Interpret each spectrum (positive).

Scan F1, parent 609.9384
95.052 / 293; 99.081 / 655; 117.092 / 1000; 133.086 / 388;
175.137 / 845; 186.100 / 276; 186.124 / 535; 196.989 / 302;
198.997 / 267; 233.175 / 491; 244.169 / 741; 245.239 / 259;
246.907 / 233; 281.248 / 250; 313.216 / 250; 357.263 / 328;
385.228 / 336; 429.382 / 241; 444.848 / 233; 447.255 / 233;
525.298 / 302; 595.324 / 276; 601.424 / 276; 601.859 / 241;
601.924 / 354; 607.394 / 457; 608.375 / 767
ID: Fragments with one fitting formula: 133.086 C6H13O3+, 99.081 C6H11O+. Often a marker: 133.086 (polyethylene glycol unit); isomers are possible. Formula: undetermined. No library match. RT = 7.4 min

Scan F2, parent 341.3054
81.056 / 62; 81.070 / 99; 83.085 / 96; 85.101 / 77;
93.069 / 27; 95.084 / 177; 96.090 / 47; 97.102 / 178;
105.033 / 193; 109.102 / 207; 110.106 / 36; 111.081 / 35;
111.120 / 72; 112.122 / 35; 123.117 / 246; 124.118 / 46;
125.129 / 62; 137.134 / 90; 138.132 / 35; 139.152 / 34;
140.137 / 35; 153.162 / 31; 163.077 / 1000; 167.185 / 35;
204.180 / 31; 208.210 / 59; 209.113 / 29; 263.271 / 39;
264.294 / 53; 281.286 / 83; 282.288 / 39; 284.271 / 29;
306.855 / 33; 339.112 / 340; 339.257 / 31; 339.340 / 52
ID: The ion is C21H41O3+. This scan alone may not settle the call. RT = 7.5 min

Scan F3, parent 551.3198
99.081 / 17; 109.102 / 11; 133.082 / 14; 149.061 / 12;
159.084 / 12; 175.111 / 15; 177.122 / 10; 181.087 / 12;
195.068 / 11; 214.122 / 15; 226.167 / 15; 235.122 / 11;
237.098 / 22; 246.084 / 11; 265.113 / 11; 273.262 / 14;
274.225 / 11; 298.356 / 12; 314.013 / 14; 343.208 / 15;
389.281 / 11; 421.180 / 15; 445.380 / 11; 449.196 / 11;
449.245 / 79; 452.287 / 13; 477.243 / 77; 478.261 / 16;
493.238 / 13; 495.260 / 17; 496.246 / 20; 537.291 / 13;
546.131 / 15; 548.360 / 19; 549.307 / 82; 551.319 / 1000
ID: Tentative composition C28H48NaO9+. This ion alone may not settle the call. RT = 7.5 min

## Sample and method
Organism: Homo sapiens
Acquired on: maXis
Preparation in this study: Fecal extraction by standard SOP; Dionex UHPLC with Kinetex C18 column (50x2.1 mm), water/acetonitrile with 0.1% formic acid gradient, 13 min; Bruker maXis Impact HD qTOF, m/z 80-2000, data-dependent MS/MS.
Material: feces
Dataset: Danone fermentation study
